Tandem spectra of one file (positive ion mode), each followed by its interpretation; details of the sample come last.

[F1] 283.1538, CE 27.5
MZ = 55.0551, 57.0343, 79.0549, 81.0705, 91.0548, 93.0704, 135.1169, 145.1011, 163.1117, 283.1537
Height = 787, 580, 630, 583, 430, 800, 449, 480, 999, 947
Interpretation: Likely formula C15H22O5 ([M+H]+, ion C15H23O5+).
Peak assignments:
- m/z 283.1537 C15H23O5+ precursor
- m/z 163.1117 C11H15O+ (C4H8O4 lost)
- m/z 145.1011 C11H13+ (C4H10O5 lost)
- m/z 135.1169 C10H15+ (C5H8O5 lost)
- m/z 93.0704 C7H9+ (C8H14O5 lost)
- m/z 91.0548 C7H7+ (C8H16O5 lost)
- m/z 81.0705 C6H9+
- m/z 79.0549 C6H7+
- m/z 57.0343 C3H5O+
- m/z 55.0551 C4H7+

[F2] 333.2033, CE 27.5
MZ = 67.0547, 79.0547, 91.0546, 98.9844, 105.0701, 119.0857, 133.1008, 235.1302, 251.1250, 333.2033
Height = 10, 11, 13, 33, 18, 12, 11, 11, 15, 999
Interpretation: Ion formula probably C18H30NaO4+.
Peak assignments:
- m/z 333.2033 C18H30NaO4+ precursor
- m/z 251.1250 C12H20NaO4+ (C6H10 lost)
- m/z 235.1302 C12H20NaO3+ (C6H10O lost)
- m/z 133.1008 C10H13+
- m/z 119.0857 C9H11+
- m/z 105.0701 C8H9+
- m/z 91.0546 C7H7+
- m/z 79.0547 C6H7+
- m/z 67.0547 C5H7+

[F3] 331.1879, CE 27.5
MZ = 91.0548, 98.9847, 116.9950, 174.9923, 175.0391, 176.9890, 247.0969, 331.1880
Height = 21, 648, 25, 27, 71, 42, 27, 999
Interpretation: Ion formula probably C18H28NaO4+.

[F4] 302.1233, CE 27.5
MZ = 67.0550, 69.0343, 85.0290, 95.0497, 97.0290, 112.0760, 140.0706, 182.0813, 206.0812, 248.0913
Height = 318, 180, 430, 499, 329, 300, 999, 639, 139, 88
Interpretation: Likely formula C13H19NO7 ([M+H]+, ion C13H20NO7+).
Possible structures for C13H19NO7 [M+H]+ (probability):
- CCC1=C(C)C(=O)N(C2OC(CO)C(O)C(O)C2O)C1=O 0.39
- not listed 0.61
Peak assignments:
- m/z 248.0913 C13H14NO4+ (3 H2O lost)
- m/z 206.0812 C11H12NO3+ (C2H8O4 lost)
- m/z 182.0813 C9H12NO3+ (C4H8O4 lost)
- m/z 140.0706 C7H10NO2+ (C6H10O5 lost)
- m/z 112.0760 C6H10NO+ (C7H10O6 lost)
- m/z 97.0290 C5H5O2+
- m/z 95.0497 C6H7O+
- m/z 85.0290 C4H5O2+
- m/z 69.0343 C4H5O+
- m/z 67.0550 C5H7+

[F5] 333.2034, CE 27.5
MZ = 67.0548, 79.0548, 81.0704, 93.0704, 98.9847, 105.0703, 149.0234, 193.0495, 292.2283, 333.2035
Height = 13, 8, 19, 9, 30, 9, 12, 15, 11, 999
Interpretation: Low-mass fragments fit 105.0703 C8H9+, 93.0704 C7H9+, 81.0704 C6H9+, 79.0548 C6H7+, 67.0548 C5H7+.

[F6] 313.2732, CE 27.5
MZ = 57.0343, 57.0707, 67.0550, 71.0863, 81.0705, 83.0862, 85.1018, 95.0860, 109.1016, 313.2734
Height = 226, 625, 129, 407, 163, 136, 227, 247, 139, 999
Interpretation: Probably MG 16:0, C19H38O4, as [M+H-H2O]+.
Peak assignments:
- m/z 313.2734 C19H37O3+ precursor
- m/z 109.1016 C8H13+
- m/z 95.0860 C7H11+
- m/z 85.1018 C6H13+
- m/z 83.0862 C6H11+
- m/z 81.0705 C6H9+
- m/z 71.0863 C5H11+
- m/z 67.0550 C5H7+
- m/z 57.0707 C4H9+
- m/z 57.0343 C3H5O+

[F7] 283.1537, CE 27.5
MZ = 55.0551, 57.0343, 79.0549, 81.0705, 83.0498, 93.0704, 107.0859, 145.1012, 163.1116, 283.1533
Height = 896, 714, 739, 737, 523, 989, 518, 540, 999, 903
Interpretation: Likely formula C15H22O5 ([M+H]+, ion C15H23O5+).
Peak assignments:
- m/z 283.1533 C15H23O5+ precursor
- m/z 163.1116 C11H15O+ (C4H8O4 lost)
- m/z 145.1012 C11H13+ (C4H10O5 lost)
- m/z 107.0859 C8H11+ (C7H12O5 lost)
- m/z 93.0704 C7H9+ (C8H14O5 lost)
- m/z 83.0498 C5H7O+
- m/z 81.0705 C6H9+
- m/z 79.0549 C6H7+
- m/z 57.0343 C3H5O+
- m/z 55.0551 C4H7+

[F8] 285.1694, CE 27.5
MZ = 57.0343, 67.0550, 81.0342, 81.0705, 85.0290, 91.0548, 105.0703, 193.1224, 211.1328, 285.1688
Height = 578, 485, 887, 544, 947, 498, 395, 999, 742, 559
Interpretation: Likely formula C15H24O5 ([M+H]+, ion C15H25O5+).
Possible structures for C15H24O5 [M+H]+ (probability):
- O=C(CCCCCCCc1ccco1)OCC(O)CO (in silico) 0.11
- CCC=CCC1C(=O)CCC1CC(=O)OCC(O)CO 0.10
- not listed 0.79
Peak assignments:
- m/z 285.1688 C15H25O5+ precursor
- m/z 211.1328 C12H19O3+ (C3H6O2 lost)
- m/z 193.1224 C12H17O2+ (C3H8O3 lost)
- m/z 105.0703 C8H9+ (C7H16O5 lost)
- m/z 91.0548 C7H7+ (C8H18O5 lost)
- m/z 85.0290 C4H5O2+
- m/z 81.0705 C6H9+
- m/z 81.0342 C5H5O+
- m/z 67.0550 C5H7+
- m/z 57.0343 C3H5O+

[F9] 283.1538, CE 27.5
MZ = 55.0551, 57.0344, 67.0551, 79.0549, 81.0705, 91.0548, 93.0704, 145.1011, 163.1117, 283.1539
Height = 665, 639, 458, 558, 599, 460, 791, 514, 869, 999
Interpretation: Likely formula C15H22O5 ([M+H]+, ion C15H23O5+).
Peak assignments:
- m/z 283.1539 C15H23O5+ precursor
- m/z 163.1117 C11H15O+ (C4H8O4 lost)
- m/z 145.1011 C11H13+ (C4H10O5 lost)
- m/z 93.0704 C7H9+ (C8H14O5 lost)
- m/z 91.0548 C7H7+ (C8H16O5 lost)
- m/z 81.0705 C6H9+
- m/z 79.0549 C6H7+
- m/z 67.0551 C5H7+
- m/z 57.0344 C3H5O+
- m/z 55.0551 C4H7+

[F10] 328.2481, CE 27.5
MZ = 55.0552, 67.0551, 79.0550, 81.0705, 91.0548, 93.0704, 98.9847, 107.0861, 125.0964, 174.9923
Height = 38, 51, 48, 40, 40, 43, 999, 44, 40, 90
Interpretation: Likely formula C18H30O4 ([M+NH4]+, ion C18H34NO4+). Much of the strong signal is not assigned to this ion.

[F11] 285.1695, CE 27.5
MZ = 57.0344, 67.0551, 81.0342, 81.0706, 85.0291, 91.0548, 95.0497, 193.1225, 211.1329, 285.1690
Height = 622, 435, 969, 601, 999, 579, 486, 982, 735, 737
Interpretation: Likely formula C15H24O5 ([M+H]+, ion C15H25O5+).
Possible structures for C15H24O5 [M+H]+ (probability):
- O=C(CCCCCCCc1ccco1)OCC(O)CO (in silico) 0.11
- CCC=CCC1C(=O)CCC1CC(=O)OCC(O)CO 0.10
- not listed 0.79
Peak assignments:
- m/z 285.1690 C15H25O5+ precursor
- m/z 211.1329 C12H19O3+ (C3H6O2 lost)
- m/z 193.1225 C12H17O2+ (C3H8O3 lost)
- m/z 95.0497 C6H7O+ (C9H18O4 lost)
- m/z 91.0548 C7H7+ (C8H18O5 lost)
- m/z 85.0291 C4H5O2+
- m/z 81.0706 C6H9+
- m/z 81.0342 C5H5O+
- m/z 67.0551 C5H7+
- m/z 57.0344 C3H5O+

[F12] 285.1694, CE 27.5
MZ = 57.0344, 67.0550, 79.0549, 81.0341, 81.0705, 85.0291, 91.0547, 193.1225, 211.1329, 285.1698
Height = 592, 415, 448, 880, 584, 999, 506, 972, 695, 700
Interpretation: Likely formula C15H24O5 ([M+H]+, ion C15H25O5+). Class: Fatty Acyls.
Possible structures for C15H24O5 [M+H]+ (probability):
- O=C(CCCCCCCc1ccco1)OCC(O)CO (in silico) 0.11
- CCC=CCC1C(=O)CCC1CC(=O)OCC(O)CO 0.10
- not listed 0.79
Peak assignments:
- m/z 285.1698 C15H25O5+ precursor
- m/z 211.1329 C12H19O3+ (C3H6O2 lost)
- m/z 193.1225 C12H17O2+ (C3H8O3 lost)
- m/z 91.0547 C7H7+ (C8H18O5 lost)
- m/z 85.0291 C4H5O2+
- m/z 81.0705 C6H9+
- m/z 81.0341 C5H5O+
- m/z 79.0549 C6H7+
- m/z 67.0550 C5H7+
- m/z 57.0344 C3H5O+

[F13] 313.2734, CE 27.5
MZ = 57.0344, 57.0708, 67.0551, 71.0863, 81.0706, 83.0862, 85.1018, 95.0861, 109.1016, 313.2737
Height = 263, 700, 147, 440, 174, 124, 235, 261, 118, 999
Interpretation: Probably MG 16:0, C19H38O4, as [M+H-H2O]+.
Peak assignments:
- m/z 313.2737 C19H37O3+ precursor
- m/z 109.1016 C8H13+
- m/z 95.0861 C7H11+
- m/z 85.1018 C6H13+
- m/z 83.0862 C6H11+
- m/z 81.0706 C6H9+
- m/z 71.0863 C5H11+
- m/z 67.0551 C5H7+
- m/z 57.0708 C4H9+
- m/z 57.0344 C3H5O+

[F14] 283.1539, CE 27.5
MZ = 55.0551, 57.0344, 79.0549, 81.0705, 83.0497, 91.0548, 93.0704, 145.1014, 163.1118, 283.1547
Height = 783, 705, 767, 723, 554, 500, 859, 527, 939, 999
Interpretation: Likely formula C15H22O5 ([M+H]+, ion C15H23O5+).
Peak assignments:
- m/z 283.1547 C15H23O5+ precursor
- m/z 163.1118 C11H15O+ (C4H8O4 lost)
- m/z 145.1014 C11H13+ (C4H10O5 lost)
- m/z 93.0704 C7H9+ (C8H14O5 lost)
- m/z 91.0548 C7H7+ (C8H16O5 lost)
- m/z 83.0497 C5H7O+
- m/z 81.0705 C6H9+
- m/z 79.0549 C6H7+
- m/z 57.0344 C3H5O+
- m/z 55.0551 C4H7+

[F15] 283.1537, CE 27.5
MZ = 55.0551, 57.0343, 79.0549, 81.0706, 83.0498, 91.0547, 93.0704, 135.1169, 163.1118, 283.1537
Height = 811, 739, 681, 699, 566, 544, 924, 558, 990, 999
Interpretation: Likely formula C15H22O5 ([M+H]+, ion C15H23O5+).
Peak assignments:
- m/z 283.1537 C15H23O5+ precursor
- m/z 163.1118 C11H15O+ (C4H8O4 lost)
- m/z 135.1169 C10H15+ (C5H8O5 lost)
- m/z 93.0704 C7H9+ (C8H14O5 lost)
- m/z 91.0547 C7H7+ (C8H16O5 lost)
- m/z 83.0498 C5H7O+
- m/z 81.0706 C6H9+
- m/z 79.0549 C6H7+
- m/z 57.0343 C3H5O+
- m/z 55.0551 C4H7+

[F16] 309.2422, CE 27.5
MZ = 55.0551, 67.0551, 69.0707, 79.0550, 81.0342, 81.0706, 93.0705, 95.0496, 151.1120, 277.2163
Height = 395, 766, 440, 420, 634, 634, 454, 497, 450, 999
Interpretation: Tentatively the lipid FA 18:3;O methyl ester (C19H32O3, [M+H]+).
Peak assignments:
- m/z 277.2163 C18H29O2+ (CH4O lost)
- m/z 151.1120 C10H15O+ (C9H18O2 lost)
- m/z 95.0496 C6H7O+
- m/z 93.0705 C7H9+
- m/z 81.0706 C6H9+
- m/z 81.0342 C5H5O+
- m/z 79.0550 C6H7+
- m/z 69.0707 C5H9+
- m/z 67.0551 C5H7+
- m/z 55.0551 C4H7+

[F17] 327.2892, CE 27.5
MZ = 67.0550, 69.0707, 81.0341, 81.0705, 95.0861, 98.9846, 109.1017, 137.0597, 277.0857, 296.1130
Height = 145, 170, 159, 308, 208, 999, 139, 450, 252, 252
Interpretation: Ion formula probably C20H39O3+.

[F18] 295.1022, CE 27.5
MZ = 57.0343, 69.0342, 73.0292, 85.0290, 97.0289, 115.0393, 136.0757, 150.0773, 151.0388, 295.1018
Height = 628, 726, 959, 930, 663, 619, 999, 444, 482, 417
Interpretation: Precursor loses C6H12O6 to 115.0393. Low-mass fragments fit 150.0773 C6H8N5+, 136.0757 C8H10NO+, 115.0393 C5H7O3+, 97.0289 C5H5O2+, 85.0290 C4H5O2+. Often a marker: 136.0757 (tyrosine immonium); isomers are possible.

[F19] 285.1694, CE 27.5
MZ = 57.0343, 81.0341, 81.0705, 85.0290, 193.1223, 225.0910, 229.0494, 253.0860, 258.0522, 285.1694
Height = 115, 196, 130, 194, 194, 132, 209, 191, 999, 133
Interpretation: Ion formula probably C15H25O5+.

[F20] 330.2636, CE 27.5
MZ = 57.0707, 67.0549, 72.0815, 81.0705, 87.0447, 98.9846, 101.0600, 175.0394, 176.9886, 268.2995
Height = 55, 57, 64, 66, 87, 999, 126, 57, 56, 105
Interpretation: Likely formula C18H32O4 ([M+NH4]+, ion C18H36NO4+). Much of the strong signal is not assigned to this ion.

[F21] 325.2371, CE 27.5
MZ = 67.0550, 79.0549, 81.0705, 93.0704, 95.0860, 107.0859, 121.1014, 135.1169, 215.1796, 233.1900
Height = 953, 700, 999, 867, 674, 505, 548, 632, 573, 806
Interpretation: Probably MG 16:3, C19H32O4, as [M+H]+.
Peak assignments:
- m/z 233.1900 C16H25O+ (C3H8O3 lost)
- m/z 215.1796 C16H23+ (C3H10O4 lost)
- m/z 135.1169 C10H15+ (C9H18O4 lost)
- m/z 121.1014 C9H13+
- m/z 107.0859 C8H11+
- m/z 95.0860 C7H11+
- m/z 93.0704 C7H9+
- m/z 81.0705 C6H9+
- m/z 79.0549 C6H7+
- m/z 67.0550 C5H7+

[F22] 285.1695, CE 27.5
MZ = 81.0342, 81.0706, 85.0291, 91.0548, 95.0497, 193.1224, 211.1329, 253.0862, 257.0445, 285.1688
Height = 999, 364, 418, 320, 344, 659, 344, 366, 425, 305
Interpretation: Likely formula C15H24O5 ([M+H]+, ion C15H25O5+).
Possible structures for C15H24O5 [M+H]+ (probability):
- O=C(CCCCCCCc1ccco1)OCC(O)CO (in silico) 0.11
- CCC=CCC1C(=O)CCC1CC(=O)OCC(O)CO 0.10
- not listed 0.79
Peak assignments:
- m/z 285.1688 C15H25O5+ precursor
- m/z 211.1329 C12H19O3+ (C3H6O2 lost)
- m/z 193.1224 C12H17O2+ (C3H8O3 lost)
- m/z 95.0497 C6H7O+ (C9H18O4 lost)
- m/z 91.0548 C7H7+ (C8H18O5 lost)
- m/z 85.0291 C4H5O2+
- m/z 81.0706 C6H9+
- m/z 81.0342 C5H5O+

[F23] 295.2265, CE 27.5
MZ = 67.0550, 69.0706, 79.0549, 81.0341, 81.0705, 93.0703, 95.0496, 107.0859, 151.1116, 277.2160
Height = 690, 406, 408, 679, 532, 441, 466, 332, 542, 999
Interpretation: Tentatively the lipid FA 18:3;O (C18H30O3, [M+H]+).
Peak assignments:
- m/z 277.2160 C18H29O2+ (H2O lost)
- m/z 151.1116 C10H15O+ (C8H16O2 lost)
- m/z 107.0859 C8H11+ (C10H20O3 lost)
- m/z 95.0496 C6H7O+
- m/z 93.0703 C7H9+
- m/z 81.0705 C6H9+
- m/z 81.0341 C5H5O+
- m/z 79.0549 C6H7+
- m/z 69.0706 C5H9+
- m/z 67.0550 C5H7+

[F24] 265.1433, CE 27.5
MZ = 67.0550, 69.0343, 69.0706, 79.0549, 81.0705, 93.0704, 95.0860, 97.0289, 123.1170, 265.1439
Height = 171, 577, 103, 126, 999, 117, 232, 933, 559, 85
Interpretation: Likely formula C15H20O4 ([M+H]+, ion C15H21O4+).
Possible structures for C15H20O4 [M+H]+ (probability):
- CC1=CC(OC=C2CCCCCCCC2=O)OC1=O 0.16
- not listed 0.84
Peak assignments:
- m/z 265.1439 C15H21O4+ precursor
- m/z 123.1170 C9H15+ (C6H6O4 lost)
- m/z 97.0289 C5H5O2+ (C10H16O2 lost)
- m/z 95.0860 C7H11+ (C8H10O4 lost)
- m/z 93.0704 C7H9+ (C8H12O4 lost)
- m/z 81.0705 C6H9+ (C9H12O4 lost)
- m/z 79.0549 C6H7+ (C9H14O4 lost)
- m/z 69.0706 C5H9+ (C10H12O4 lost)
- m/z 69.0343 C4H5O+ (C11H16O3 lost)
- m/z 67.0550 C5H7+ (C10H14O4 lost)

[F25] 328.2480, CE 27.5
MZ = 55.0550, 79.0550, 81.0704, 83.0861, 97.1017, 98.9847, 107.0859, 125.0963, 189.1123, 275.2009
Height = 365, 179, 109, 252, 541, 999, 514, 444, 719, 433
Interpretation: The ion is C18H34NO4+.
Peak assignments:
- m/z 275.2009 C18H27O2+ (2 H2O + NH3 lost)
- m/z 189.1123 C9H17O4+ (C9H17N lost)
- m/z 125.0963 C8H13O+
- m/z 107.0859 C8H11+
- m/z 97.1017 C7H13+
- m/z 83.0861 C6H11+
- m/z 81.0704 C6H9+
- m/z 79.0550 C6H7+
- m/z 55.0550 C4H7+

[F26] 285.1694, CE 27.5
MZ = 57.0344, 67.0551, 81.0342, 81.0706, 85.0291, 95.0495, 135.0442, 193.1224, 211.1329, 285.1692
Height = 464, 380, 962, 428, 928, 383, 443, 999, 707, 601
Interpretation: Likely formula C15H24O5 ([M+H]+, ion C15H25O5+). Class: Fatty Acyls.
Possible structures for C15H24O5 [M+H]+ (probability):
- O=C(CCCCCCCc1ccco1)OCC(O)CO (in silico) 0.11
- CCC=CCC1C(=O)CCC1CC(=O)OCC(O)CO 0.10
- not listed 0.79
Peak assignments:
- m/z 285.1692 C15H25O5+ precursor
- m/z 211.1329 C12H19O3+ (C3H6O2 lost)
- m/z 193.1224 C12H17O2+ (C3H8O3 lost)
- m/z 135.0442 C8H7O2+ (C7H18O3 lost)
- m/z 95.0495 C6H7O+ (C9H18O4 lost)
- m/z 85.0291 C4H5O2+
- m/z 81.0706 C6H9+
- m/z 81.0342 C5H5O+
- m/z 67.0551 C5H7+
- m/z 57.0344 C3H5O+

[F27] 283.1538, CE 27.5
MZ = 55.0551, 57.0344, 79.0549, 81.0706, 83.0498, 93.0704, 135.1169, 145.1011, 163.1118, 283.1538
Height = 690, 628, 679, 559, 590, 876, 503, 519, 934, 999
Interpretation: Likely formula C15H22O5 ([M+H]+, ion C15H23O5+).
Peak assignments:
- m/z 283.1538 C15H23O5+ precursor
- m/z 163.1118 C11H15O+ (C4H8O4 lost)
- m/z 145.1011 C11H13+ (C4H10O5 lost)
- m/z 135.1169 C10H15+ (C5H8O5 lost)
- m/z 93.0704 C7H9+ (C8H14O5 lost)
- m/z 83.0498 C5H7O+
- m/z 81.0706 C6H9+
- m/z 79.0549 C6H7+
- m/z 57.0344 C3H5O+
- m/z 55.0551 C4H7+

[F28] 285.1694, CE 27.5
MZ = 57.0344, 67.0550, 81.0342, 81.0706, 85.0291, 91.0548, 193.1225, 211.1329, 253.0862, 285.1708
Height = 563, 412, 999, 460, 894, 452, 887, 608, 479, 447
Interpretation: Likely formula C15H24O5 ([M+H]+, ion C15H25O5+). Class: Fatty Acyls.
Possible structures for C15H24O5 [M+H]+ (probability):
- O=C(CCCCCCCc1ccco1)OCC(O)CO (in silico) 0.11
- CCC=CCC1C(=O)CCC1CC(=O)OCC(O)CO 0.10
- not listed 0.79
Peak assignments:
- m/z 285.1708 C15H25O5+ precursor
- m/z 211.1329 C12H19O3+ (C3H6O2 lost)
- m/z 193.1225 C12H17O2+ (C3H8O3 lost)
- m/z 91.0548 C7H7+ (C8H18O5 lost)
- m/z 85.0291 C4H5O2+
- m/z 81.0706 C6H9+
- m/z 81.0342 C5H5O+
- m/z 67.0550 C5H7+
- m/z 57.0344 C3H5O+

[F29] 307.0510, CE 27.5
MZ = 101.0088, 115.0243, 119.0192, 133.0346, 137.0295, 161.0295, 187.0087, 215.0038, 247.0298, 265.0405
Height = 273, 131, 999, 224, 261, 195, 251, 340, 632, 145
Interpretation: Precursor loses C2H2O to 265.0405, C2H4O2 to 247.0298.

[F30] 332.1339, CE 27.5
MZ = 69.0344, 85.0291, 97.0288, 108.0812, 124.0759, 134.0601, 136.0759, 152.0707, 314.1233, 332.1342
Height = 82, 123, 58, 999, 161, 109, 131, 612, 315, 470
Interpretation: [M+H]+ of C14H21NO8; a weak lead is Pyridoxine + O-Hex, Cc1ncc(COC2OC(CO)C(O)C(O)C2O)c(CO)c1O or something close to it.
Possible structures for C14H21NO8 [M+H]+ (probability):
- Pyridoxine + O-Hex, Cc1ncc(COC2OC(CO)C(O)C(O)C2O)c(CO)c1O 0.24
- Cc1ncc(COCC2OC(O)C(O)C(O)C2O)c(CO)c1O 0.06
- Cc1ncc(COC2(CO)OC(CO)C(O)C2O)c(CO)c1O 0.04
- not listed 0.66
Peak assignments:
- m/z 332.1342 C14H22NO8+ precursor
- m/z 314.1233 C14H20NO7+ (H2O lost)
- m/z 152.0707 C8H10NO2+ (C6H12O6 lost)
- m/z 136.0759 C8H10NO+ (C6H12O7 lost)
- m/z 134.0601 C8H8NO+ (C6H14O7 lost)
- m/z 124.0759 C7H10NO+
- m/z 108.0812 C7H10N+
- m/z 97.0288 C5H5O2+
- m/z 85.0291 C4H5O2+
- m/z 69.0344 C4H5O+

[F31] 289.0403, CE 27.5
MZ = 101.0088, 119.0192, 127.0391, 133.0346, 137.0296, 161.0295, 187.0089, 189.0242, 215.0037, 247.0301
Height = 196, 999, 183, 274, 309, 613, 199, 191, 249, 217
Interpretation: Precursor loses C2H2O to 247.0301.

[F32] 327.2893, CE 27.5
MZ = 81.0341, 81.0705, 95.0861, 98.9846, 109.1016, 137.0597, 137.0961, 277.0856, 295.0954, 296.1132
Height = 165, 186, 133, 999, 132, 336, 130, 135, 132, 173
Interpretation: Ion formula probably C20H39O3+.

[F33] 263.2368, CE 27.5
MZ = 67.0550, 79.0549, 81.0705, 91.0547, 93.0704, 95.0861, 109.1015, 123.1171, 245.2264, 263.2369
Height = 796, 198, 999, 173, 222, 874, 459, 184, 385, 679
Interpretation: The ion is C18H31O+.
Peak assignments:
- m/z 263.2369 C18H31O+ precursor
- m/z 245.2264 C18H29+ (H2O lost)
- m/z 123.1171 C9H15+ (C9H16O lost)
- m/z 109.1015 C8H13+ (C10H18O lost)
- m/z 95.0861 C7H11+ (C11H20O lost)
- m/z 93.0704 C7H9+ (C11H22O lost)
- m/z 91.0547 C7H7+ (C11H24O lost)
- m/z 81.0705 C6H9+ (C12H22O lost)
- m/z 79.0549 C6H7+ (C12H24O lost)
- m/z 67.0550 C5H7+ (C13H24O lost)

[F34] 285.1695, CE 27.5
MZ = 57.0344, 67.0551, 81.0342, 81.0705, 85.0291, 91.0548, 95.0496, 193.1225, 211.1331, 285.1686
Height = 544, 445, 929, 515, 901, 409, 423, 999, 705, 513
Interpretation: Likely formula C15H24O5 ([M+H]+, ion C15H25O5+).
Possible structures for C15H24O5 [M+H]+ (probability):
- O=C(CCCCCCCc1ccco1)OCC(O)CO (in silico) 0.11
- CCC=CCC1C(=O)CCC1CC(=O)OCC(O)CO 0.10
- not listed 0.79
Peak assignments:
- m/z 285.1686 C15H25O5+ precursor
- m/z 211.1331 C12H19O3+ (C3H6O2 lost)
- m/z 193.1225 C12H17O2+ (C3H8O3 lost)
- m/z 95.0496 C6H7O+ (C9H18O4 lost)
- m/z 91.0548 C7H7+ (C8H18O5 lost)
- m/z 85.0291 C4H5O2+
- m/z 81.0705 C6H9+
- m/z 81.0342 C5H5O+
- m/z 67.0551 C5H7+
- m/z 57.0344 C3H5O+

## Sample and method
Organism listed for the study: Lonicera japonica
Mass spectrometer: Q Exactive
Project: Reference metabolome of Lonicera japonica, several tissues, redundant spectra removed
